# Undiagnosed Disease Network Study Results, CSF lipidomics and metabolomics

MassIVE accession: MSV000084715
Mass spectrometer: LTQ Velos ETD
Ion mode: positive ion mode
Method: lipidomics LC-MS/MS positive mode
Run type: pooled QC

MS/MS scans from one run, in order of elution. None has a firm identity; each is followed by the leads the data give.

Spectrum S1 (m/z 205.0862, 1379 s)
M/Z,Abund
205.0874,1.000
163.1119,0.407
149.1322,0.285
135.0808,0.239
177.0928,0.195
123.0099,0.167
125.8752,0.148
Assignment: Tentative composition C12H13O3+. This scan alone may not settle the call.

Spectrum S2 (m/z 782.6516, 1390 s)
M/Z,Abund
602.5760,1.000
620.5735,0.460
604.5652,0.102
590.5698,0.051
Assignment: The ion is C46H88NO8+. This scan alone may not settle the call.

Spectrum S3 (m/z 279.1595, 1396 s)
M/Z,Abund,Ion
149.0238,1.000,C8H5O3+
279.1585,0.050,C16H23O4+ precursor
Assignment: Ion C16H23O4+, likely [M+H]+ of C16H22O4; structure open.
Ranked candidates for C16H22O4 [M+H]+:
  Dibutyl phthalate, CCCCOC(=O)c1ccccc1C(=O)OCCCC, p=30%
  Diisobutyl phthalate, CC(C)COC(=O)c1ccccc1C(=O)OCC(C)C, p=7%
  Octyl hydrogen phthalate, CCCCCCCCOC(=O)c1ccccc1C(=O)O, p=7%
  something else, p=56%

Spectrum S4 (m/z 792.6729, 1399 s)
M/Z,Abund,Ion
264.2694,1.000,C18H34N+
282.2802,0.115,C18H36NO+
252.2695,0.114,C17H34N+
614.6260,0.046,C42H80NO+
630.6204,0.037,
612.6096,0.033,
Assignment: Probably HexCer 42:2;O2, C48H91NO8, as [M+H-H2O]+.

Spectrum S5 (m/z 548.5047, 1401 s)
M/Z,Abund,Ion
107.0494,1.000,C7H7O+
149.0602,0.725,C9H9O2+
167.0706,0.129,C9H11O3+
163.1127,0.125,C11H15O+
253.8319,0.054,
414.2411,0.043,
146.0912,0.042,
Assignment: Likely Irganox 1076, CCCCCCCCCCCCCCCCCCOC(=O)CCc1cc(C(C)(C)C)c(O)c(C(C)(C)C)c1 or a close isomer (C35H62O3, [M+NH4]+). Likely class: Fatty Acyls.
Ranked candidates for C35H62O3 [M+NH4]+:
  Irganox 1076, CCCCCCCCCCCCCCCCCCOC(=O)CCc1cc(C(C)(C)C)c(O)c(C(C)(C)C)c1, p=81%
  something else, p=19%

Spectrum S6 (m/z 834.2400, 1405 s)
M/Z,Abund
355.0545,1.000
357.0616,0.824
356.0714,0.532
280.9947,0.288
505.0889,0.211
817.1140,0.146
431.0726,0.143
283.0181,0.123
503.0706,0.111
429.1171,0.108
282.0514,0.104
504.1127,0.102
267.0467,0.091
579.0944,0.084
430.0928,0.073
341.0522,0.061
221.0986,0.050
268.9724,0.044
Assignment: Likely siloxane background ion. This scan alone may not settle the call.

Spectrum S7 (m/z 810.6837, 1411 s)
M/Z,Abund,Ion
792.6740,1.000,C48H90NO7+ (loss of H2O)
810.6719,0.215,
630.6606,0.196,
793.5533,0.168,
648.6349,0.086,
669.6536,0.074,
751.6083,0.069,C45H83O8+ (loss of C3H9N)
Assignment: Tentatively the lipid HexCer 42:2;O2 (C48H91NO8, [M+H]+).

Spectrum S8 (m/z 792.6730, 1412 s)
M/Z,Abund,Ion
262.2539,1.000,C18H32N+
250.2540,0.118,C17H32N+
280.2645,0.110,C18H34NO+
264.2693,0.079,C18H34N+
614.6259,0.042,C42H80NO+
630.6202,0.032,
Assignment: Tentatively the lipid HexCer 42:2;O2 (C48H91NO8, [M+H-H2O]+).

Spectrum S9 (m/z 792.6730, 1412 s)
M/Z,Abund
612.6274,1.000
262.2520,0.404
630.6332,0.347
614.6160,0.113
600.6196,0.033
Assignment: Tentative composition C48H90NO7+.

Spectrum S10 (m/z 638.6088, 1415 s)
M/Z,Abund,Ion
311.2959,1.000,C20H39O2+
283.2646,0.999,C18H35O2+
638.6116,0.447,C40H80NO4+ precursor
312.2993,0.110,
284.2678,0.093,
Assignment: Tentative composition C40H80NO4+.

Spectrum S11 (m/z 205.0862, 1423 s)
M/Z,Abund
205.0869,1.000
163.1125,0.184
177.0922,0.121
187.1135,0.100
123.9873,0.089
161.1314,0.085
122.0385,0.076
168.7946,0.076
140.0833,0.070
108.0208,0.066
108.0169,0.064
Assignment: Tentative composition C12H13O3+. This scan alone may not settle the call.

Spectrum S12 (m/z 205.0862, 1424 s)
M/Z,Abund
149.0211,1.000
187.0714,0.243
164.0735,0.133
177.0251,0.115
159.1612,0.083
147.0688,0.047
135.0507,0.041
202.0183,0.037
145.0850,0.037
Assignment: Tentative composition C12H13O3+. Some main peaks are unassigned, so the spectrum may be mixed.

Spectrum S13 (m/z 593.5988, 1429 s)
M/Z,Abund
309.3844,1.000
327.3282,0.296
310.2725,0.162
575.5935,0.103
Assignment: Tentative composition C38H77N2O2+. Some main peaks are unassigned, so the spectrum may be mixed.

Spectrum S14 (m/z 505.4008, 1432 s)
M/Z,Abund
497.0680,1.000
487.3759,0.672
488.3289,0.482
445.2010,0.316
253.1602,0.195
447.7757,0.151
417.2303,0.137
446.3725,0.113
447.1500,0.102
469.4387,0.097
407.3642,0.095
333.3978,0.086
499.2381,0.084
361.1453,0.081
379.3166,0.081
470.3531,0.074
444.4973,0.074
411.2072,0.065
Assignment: Tentative composition C30H53N2O4+. This scan alone may not settle the call.

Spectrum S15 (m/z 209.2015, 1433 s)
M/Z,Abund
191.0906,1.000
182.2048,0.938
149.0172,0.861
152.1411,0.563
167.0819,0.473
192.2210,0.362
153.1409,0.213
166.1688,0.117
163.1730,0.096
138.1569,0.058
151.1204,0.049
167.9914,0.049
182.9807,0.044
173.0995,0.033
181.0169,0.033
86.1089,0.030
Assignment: The ion is C13H25N2+. This scan alone may not settle the call. Some main peaks are unassigned, so the spectrum may be mixed.

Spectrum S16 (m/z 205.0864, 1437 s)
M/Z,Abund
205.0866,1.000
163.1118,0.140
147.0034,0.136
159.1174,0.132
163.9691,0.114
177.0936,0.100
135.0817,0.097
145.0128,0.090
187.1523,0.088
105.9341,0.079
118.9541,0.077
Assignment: The ion is C12H13O3+. This scan alone may not settle the call.

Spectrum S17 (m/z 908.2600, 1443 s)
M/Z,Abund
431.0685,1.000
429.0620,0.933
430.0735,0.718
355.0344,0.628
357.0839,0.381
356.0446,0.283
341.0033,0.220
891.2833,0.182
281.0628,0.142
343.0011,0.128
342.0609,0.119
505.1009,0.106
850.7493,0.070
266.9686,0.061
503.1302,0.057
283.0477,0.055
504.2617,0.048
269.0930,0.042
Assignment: Likely siloxane background ion. This scan alone may not settle the call.

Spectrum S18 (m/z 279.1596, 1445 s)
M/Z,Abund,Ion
149.0239,1.000,C8H5O3+
279.1576,0.038,C16H23O4+ precursor
Assignment: Ion C16H23O4+, likely [M+H]+ of C16H22O4; structure open. Likely class: Benzene and substituted derivatives.
Ranked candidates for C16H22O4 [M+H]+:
  Dibutyl phthalate, CCCCOC(=O)c1ccccc1C(=O)OCCCC, p=30%
  Diisobutyl phthalate, CC(C)COC(=O)c1ccccc1C(=O)OCC(C)C, p=8%
  Octyl hydrogen phthalate, CCCCCCCCOC(=O)c1ccccc1C(=O)O, p=7%
  something else, p=55%

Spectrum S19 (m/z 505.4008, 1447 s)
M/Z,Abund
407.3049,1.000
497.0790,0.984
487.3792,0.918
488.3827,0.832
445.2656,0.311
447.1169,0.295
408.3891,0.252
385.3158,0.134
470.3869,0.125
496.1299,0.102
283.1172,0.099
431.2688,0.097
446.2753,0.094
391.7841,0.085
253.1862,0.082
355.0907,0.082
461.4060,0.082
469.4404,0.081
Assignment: Tentative composition C30H53N2O4+.

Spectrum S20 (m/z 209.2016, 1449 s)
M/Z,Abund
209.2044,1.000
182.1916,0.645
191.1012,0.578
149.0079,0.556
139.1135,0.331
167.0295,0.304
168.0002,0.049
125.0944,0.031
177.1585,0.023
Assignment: Tentative composition C13H25N2+.

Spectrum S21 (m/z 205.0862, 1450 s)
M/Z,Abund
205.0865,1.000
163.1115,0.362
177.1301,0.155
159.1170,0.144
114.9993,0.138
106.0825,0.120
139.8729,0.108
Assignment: Tentative composition C12H13O3+. This scan alone may not settle the call.

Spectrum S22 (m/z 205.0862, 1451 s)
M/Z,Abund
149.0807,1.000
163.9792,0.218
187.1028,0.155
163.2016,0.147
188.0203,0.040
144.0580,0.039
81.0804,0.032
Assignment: Tentative composition C12H13O3+. This scan alone may not settle the call. Some main peaks are unassigned, so the spectrum may be mixed.

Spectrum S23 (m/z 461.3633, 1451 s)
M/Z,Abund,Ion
149.0238,1.000,C8H5O3+
167.0340,0.033,
255.1211,0.031,
Assignment: Ion C29H49O4+, likely [M+H]+ of C29H48O4; structure open. Likely class: Benzene and substituted derivatives.
Ranked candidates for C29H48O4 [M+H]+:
  1-O-decyl 2-O-undecyl benzene-1,2-dicarboxylate, CCCCCCCCCCCOC(=O)c1ccccc1C(=O)OCCCCCCCCCC, p=16%
  2-henicosoxycarbonylbenzoic acid, CCCCCCCCCCCCCCCCCCCCCOC(=O)c1ccccc1C(=O)O, p=10%
  2-O-heptan-2-yl 1-O-tetradecyl benzene-1,2-dicarboxylate, CCCCCCCCCCCCCCOC(=O)c1ccccc1C(=O)OC(C)CCCCC, p=3%
  something else, p=71%

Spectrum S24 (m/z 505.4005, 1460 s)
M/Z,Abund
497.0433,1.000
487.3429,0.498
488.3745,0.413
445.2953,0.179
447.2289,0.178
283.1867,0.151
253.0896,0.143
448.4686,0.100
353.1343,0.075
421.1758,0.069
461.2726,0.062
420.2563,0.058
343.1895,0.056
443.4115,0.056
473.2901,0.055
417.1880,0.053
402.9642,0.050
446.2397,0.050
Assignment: Tentative composition C30H53N2O4+. This scan alone may not settle the call.

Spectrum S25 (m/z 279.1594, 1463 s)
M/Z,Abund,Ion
149.0239,1.000,C8H5O3+
279.1571,0.033,C16H23O4+ precursor
Assignment: Ion C16H23O4+, likely [M+H]+ of C16H22O4; structure open.
Ranked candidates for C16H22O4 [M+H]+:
  Dibutyl phthalate, CCCCOC(=O)c1ccccc1C(=O)OCCCC, p=30%
  Diisobutyl phthalate, CC(C)COC(=O)c1ccccc1C(=O)OCC(C)C, p=6%
  Octyl hydrogen phthalate, CCCCCCCCOC(=O)c1ccccc1C(=O)O, p=6%
  something else, p=58%
